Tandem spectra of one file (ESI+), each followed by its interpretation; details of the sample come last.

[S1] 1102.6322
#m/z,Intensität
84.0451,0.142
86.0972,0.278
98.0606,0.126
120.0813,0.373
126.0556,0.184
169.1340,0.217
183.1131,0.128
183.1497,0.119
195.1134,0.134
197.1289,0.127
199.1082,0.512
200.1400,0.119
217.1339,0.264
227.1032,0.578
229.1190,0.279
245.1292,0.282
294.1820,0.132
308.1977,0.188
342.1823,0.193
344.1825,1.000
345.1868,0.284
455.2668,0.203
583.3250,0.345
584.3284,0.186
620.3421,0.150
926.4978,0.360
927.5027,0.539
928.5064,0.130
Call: Low-mass fragments fit 169.1340 C9H17N2O+, 126.0556 C6H8NO2+, 120.0813 C8H10N+, 98.0606 C5H8NO+, 86.0972 C5H12N+, 84.0451 C4H6NO+. Commonly read as 120.0813 (phenylalanine immonium), 86.0972 (leucine or isoleucine immonium), though other structures fit. Formula: undetermined. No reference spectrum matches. Eluted at 746 s.

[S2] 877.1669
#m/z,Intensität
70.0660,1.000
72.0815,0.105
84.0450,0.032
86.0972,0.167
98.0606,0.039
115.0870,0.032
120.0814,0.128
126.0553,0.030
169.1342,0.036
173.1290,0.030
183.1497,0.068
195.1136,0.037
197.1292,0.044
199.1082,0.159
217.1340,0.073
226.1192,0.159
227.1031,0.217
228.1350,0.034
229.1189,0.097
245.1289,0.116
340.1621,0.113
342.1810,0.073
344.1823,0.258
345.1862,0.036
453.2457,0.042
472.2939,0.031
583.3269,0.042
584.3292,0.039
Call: Low-mass fragments fit 120.0814 C8H10N+, 86.0972 C5H12N+. Commonly read as 86.0972 (leucine or isoleucine immonium), though other structures fit. Formula: undetermined. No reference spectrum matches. Eluted at 746 s.

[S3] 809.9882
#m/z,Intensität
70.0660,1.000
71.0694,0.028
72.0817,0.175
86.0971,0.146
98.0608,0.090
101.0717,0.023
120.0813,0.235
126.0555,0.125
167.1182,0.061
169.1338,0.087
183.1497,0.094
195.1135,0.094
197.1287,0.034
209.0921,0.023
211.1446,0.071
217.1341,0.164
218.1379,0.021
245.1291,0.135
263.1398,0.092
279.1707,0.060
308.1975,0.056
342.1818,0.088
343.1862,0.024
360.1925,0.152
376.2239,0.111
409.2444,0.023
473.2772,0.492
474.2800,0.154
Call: Low-mass fragments fit 169.1338 C9H17N2O+, 167.1182 C9H15N2O+, 126.0555 C6H8NO2+, 120.0813 C8H10N+, 98.0608 C5H8NO+, 86.0971 C5H12N+. Commonly read as 120.0813 (phenylalanine immonium), though other structures fit. Formula: undetermined. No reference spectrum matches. Eluted at 746 s.

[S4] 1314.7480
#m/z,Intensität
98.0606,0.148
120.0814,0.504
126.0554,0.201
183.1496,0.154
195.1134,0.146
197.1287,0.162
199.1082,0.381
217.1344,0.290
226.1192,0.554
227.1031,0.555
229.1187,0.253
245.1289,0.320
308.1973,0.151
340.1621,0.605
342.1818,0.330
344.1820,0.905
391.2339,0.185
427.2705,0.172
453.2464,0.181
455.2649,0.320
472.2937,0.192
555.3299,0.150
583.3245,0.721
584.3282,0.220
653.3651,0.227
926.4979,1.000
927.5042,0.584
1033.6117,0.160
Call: Low-mass fragments fit 126.0554 C6H8NO2+, 120.0814 C8H10N+, 98.0606 C5H8NO+. Commonly read as 120.0814 (phenylalanine immonium), though other structures fit. Formula: undetermined. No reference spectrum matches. Eluted at 746 s.

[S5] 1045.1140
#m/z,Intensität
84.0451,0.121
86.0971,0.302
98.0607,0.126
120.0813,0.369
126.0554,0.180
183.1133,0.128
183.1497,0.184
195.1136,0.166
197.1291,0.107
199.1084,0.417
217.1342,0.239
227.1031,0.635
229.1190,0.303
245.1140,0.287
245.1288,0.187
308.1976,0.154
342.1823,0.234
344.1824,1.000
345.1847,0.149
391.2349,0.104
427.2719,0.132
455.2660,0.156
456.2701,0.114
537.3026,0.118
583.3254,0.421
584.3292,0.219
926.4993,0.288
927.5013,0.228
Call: Low-mass fragments fit 126.0554 C6H8NO2+, 120.0813 C8H10N+, 98.0607 C5H8NO+, 86.0971 C5H12N+, 84.0451 C4H6NO+. Commonly read as 120.0813 (phenylalanine immonium), 86.0971 (leucine or isoleucine immonium), though other structures fit. Formula: undetermined. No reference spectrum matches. Eluted at 747 s.

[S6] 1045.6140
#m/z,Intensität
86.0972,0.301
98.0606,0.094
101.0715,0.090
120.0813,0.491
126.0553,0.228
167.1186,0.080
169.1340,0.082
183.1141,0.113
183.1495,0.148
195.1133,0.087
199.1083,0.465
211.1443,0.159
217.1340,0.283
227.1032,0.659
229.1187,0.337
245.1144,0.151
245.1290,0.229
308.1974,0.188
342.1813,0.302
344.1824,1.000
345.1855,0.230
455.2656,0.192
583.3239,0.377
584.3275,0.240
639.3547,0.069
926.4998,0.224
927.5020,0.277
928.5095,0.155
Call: Low-mass fragments fit 169.1340 C9H17N2O+, 167.1186 C9H15N2O+, 126.0553 C6H8NO2+, 120.0813 C8H10N+, 101.0715 C4H9N2O+, 98.0606 C5H8NO+, 86.0972 C5H12N+. Commonly read as 120.0813 (phenylalanine immonium), 86.0972 (leucine or isoleucine immonium), though other structures fit. Formula: undetermined. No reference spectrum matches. Eluted at 747 s.

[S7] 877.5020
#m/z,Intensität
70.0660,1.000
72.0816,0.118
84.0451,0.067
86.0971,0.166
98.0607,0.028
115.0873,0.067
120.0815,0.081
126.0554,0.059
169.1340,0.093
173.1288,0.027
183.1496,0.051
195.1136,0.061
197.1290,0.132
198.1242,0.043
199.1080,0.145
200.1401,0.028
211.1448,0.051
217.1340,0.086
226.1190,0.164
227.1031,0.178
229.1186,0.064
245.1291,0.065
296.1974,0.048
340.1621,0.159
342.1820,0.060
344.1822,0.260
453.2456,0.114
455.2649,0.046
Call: Low-mass fragments fit 169.1340 C9H17N2O+, 126.0554 C6H8NO2+, 120.0815 C8H10N+, 115.0873 C5H11N2O+, 86.0971 C5H12N+, 84.0451 C4H6NO+. Commonly read as 86.0971 (leucine or isoleucine immonium), though other structures fit. Formula: undetermined. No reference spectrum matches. Eluted at 748 s.

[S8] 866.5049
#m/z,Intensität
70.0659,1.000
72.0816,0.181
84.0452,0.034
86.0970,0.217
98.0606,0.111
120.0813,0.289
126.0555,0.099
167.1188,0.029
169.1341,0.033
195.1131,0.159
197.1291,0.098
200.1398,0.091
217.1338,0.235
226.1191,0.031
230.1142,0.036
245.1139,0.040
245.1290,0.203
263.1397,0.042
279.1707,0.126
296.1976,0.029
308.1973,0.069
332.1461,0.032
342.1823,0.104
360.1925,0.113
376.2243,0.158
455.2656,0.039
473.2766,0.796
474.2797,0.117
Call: Low-mass fragments fit 126.0555 C6H8NO2+, 120.0813 C8H10N+, 98.0606 C5H8NO+, 86.0970 C5H12N+. Commonly read as 120.0813 (phenylalanine immonium), 86.0970 (leucine or isoleucine immonium), though other structures fit. Formula: undetermined. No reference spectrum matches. Eluted at 748 s.

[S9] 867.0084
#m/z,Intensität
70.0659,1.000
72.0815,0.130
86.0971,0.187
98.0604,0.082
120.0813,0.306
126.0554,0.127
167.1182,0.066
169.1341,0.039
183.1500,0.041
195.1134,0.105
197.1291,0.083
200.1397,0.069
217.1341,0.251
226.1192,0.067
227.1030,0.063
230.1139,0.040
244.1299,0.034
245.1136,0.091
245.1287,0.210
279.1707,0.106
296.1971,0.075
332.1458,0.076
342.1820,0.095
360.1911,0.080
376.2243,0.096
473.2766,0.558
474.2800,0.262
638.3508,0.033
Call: Low-mass fragments fit 167.1182 C9H15N2O+, 126.0554 C6H8NO2+, 120.0813 C8H10N+, 98.0604 C5H8NO+, 86.0971 C5H12N+, 72.0815 C4H10N+. Commonly read as 120.0813 (phenylalanine immonium), 86.0971 (leucine or isoleucine immonium), though other structures fit. Formula: undetermined. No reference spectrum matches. Eluted at 749 s.

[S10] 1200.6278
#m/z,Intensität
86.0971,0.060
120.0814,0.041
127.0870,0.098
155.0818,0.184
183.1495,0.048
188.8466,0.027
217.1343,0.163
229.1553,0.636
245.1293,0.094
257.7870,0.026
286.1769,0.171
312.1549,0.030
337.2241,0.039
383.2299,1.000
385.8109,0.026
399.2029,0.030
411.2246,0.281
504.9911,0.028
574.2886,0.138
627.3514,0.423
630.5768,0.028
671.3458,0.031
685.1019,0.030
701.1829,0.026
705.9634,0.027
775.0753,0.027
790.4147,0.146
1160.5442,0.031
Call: Low-mass fragments fit 155.0818 C7H11N2O2+, 127.0870 C6H11N2O+, 86.0971 C5H12N+. Formula: undetermined. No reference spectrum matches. Eluted at 749 s.

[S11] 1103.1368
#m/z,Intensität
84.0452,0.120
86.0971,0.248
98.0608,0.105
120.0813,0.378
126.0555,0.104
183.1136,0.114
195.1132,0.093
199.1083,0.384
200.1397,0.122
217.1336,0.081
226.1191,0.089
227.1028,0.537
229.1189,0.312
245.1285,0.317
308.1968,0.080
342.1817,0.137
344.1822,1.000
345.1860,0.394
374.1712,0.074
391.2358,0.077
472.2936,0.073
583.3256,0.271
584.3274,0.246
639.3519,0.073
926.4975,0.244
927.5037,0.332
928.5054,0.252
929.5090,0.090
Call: Low-mass fragments fit 126.0555 C6H8NO2+, 120.0813 C8H10N+, 98.0608 C5H8NO+, 86.0971 C5H12N+, 84.0452 C4H6NO+. Commonly read as 120.0813 (phenylalanine immonium), 86.0971 (leucine or isoleucine immonium), though other structures fit. Formula: undetermined. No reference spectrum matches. Eluted at 751 s.

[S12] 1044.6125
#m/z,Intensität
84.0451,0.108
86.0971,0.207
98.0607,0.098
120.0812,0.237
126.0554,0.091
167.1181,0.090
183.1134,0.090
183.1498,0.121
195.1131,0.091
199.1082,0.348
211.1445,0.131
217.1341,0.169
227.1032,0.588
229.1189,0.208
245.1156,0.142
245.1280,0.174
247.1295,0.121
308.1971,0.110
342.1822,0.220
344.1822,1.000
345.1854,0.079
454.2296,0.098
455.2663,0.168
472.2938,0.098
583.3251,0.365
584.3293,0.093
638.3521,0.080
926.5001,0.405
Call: Low-mass fragments fit 167.1181 C9H15N2O+, 126.0554 C6H8NO2+, 120.0812 C8H10N+, 98.0607 C5H8NO+, 86.0971 C5H12N+, 84.0451 C4H6NO+. Commonly read as 120.0812 (phenylalanine immonium), 86.0971 (leucine or isoleucine immonium), though other structures fit. Formula: undetermined. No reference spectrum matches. Eluted at 751 s.

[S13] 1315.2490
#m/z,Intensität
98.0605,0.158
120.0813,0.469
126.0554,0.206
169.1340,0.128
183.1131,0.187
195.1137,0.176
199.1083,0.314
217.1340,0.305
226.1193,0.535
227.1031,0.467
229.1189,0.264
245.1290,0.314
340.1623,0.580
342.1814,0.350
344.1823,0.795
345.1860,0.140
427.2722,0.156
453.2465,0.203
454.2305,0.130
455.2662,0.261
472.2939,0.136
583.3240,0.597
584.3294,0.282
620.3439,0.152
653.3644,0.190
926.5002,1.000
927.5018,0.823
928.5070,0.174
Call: Low-mass fragments fit 169.1340 C9H17N2O+, 126.0554 C6H8NO2+, 120.0813 C8H10N+, 98.0605 C5H8NO+. Commonly read as 120.0813 (phenylalanine immonium), though other structures fit. Formula: undetermined. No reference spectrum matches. Eluted at 751 s.

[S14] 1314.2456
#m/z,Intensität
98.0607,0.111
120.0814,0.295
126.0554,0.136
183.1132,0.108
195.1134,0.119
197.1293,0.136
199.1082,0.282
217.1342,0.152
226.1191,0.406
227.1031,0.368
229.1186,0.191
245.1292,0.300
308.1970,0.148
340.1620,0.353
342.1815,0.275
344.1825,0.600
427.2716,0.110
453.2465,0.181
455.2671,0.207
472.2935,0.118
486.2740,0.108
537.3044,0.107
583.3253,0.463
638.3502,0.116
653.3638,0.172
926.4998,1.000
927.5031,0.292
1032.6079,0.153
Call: Low-mass fragments fit 126.0554 C6H8NO2+, 120.0814 C8H10N+, 98.0607 C5H8NO+. Commonly read as 120.0814 (phenylalanine immonium), though other structures fit. Formula: undetermined. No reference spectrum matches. Eluted at 752 s.

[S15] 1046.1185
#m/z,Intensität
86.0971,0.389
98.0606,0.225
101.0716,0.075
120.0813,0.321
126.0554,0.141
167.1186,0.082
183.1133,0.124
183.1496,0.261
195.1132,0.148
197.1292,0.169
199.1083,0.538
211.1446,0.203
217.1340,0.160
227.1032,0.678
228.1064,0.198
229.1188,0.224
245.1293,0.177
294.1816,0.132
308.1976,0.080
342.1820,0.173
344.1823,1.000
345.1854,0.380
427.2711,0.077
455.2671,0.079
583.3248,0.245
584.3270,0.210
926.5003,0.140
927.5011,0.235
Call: Low-mass fragments fit 167.1186 C9H15N2O+, 126.0554 C6H8NO2+, 120.0813 C8H10N+, 101.0716 C4H9N2O+, 98.0606 C5H8NO+, 86.0971 C5H12N+. Commonly read as 120.0813 (phenylalanine immonium), 86.0971 (leucine or isoleucine immonium), though other structures fit. Formula: undetermined. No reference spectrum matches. Eluted at 752 s.

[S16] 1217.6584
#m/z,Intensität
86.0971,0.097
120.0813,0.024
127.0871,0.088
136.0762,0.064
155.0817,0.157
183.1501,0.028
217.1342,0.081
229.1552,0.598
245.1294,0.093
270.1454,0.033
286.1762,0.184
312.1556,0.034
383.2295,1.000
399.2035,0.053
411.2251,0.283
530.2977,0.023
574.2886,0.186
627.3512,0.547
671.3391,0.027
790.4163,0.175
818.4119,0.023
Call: Low-mass fragments fit 155.0817 C7H11N2O2+, 136.0762 C8H10NO+, 127.0871 C6H11N2O+, 86.0971 C5H12N+. Formula: undetermined. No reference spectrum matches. Eluted at 753 s.

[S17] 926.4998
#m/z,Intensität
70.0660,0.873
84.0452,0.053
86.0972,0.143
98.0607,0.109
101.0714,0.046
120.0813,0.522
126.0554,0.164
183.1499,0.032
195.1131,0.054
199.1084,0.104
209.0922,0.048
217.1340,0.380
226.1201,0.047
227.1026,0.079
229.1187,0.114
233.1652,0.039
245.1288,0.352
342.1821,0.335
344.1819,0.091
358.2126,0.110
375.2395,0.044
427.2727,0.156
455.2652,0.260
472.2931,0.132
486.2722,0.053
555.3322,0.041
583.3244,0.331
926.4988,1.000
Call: C45H68N9O12+; most likely C45H67N9O12 as [M+H]+. No structure assigned. Eluted at 754 s.
Fragment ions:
  70.0660: C4H8N+
  84.0452: C4H6NO+
  86.0972: C5H12N+
  98.0607: C5H8NO+
  101.0714: C4H9N2O+
  120.0813: C8H10N+
  126.0554: C6H8NO2+
  195.1131: C10H15N2O2+
  199.1084: C9H15N2O3+
  209.0922: C10H13N2O3+
  217.1340: C13H17N2O+
  226.1201: C10H16N3O3+
  229.1187: C10H17N2O4+
  233.1652: C14H21N2O+
  245.1288: C14H17N2O2+
  342.1821: C19H24N3O3+
  358.2126: C18H26N6O2+•
  427.2727: C24H35N4O3+
  455.2652: C24H39O8+
  926.4988: precursor

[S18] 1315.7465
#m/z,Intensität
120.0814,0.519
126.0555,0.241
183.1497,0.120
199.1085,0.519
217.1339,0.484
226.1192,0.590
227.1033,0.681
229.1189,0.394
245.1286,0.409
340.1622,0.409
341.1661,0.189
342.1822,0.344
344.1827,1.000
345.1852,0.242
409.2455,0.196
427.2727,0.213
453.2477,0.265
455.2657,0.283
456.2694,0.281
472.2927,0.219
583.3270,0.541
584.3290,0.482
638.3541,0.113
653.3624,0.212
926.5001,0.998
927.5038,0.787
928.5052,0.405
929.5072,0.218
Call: Low-mass fragments fit 126.0555 C6H8NO2+, 120.0814 C8H10N+. Commonly read as 120.0814 (phenylalanine immonium), though other structures fit. Formula: undetermined. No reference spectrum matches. Eluted at 755 s.

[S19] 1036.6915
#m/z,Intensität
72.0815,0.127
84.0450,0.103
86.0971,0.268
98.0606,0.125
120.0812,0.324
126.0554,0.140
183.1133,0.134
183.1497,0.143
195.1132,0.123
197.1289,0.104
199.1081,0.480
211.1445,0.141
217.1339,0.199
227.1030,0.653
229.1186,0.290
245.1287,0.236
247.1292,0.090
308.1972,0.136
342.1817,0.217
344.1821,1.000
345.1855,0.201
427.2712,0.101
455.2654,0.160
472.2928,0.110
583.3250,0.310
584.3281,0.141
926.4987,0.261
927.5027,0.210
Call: Tentatively [Ile7]-surfactin, CCC(C)C1NC(=O)C(CC(C)C)NC(=O)C(CC(=O)O)NC(=O)C(C(C)C)NC(=O)C(CC(C)C)NC(=O)C(CC(C)C)NC(=O)C(CCC(=O)O)NC(=O)CC(CCCCCCCCCC(C)C)OC1=O or a related isomer (C53H93N7O13, [M+H]+). Eluted at 756 s.
Fragment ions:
  72.0815: C4H10N+
  84.0450: C4H6NO+
  86.0971: C5H12N+
  98.0606: C5H8NO+
  120.0812: C8H10N+
  126.0554: C6H8NO2+
  183.1133: C9H15N2O2+
  183.1497: C10H19N2O+
  195.1132: C10H15N2O2+
  197.1289: C10H17N2O2+
  199.1081: C9H15N2O3+
  211.1445: C11H19N2O2+
  217.1339: C13H17N2O+
  227.1030: C10H15N2O4+
  229.1186: C10H17N2O4+
  245.1287: C14H17N2O2+
  247.1292: C10H19N2O5+
  308.1972: C16H26N3O3+
  342.1817: C19H24N3O3+
  344.1821: C15H26N3O6+
  455.2654: C24H39O8+
  583.3250: C29H47N2O10+

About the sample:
Organism: Pseudomonas frederiksbergensis
Instrument: Q Exactive
Preparation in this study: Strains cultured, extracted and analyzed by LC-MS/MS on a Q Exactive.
Strain: OS210
Data set: Tiny Earth JGI strains Batch 1
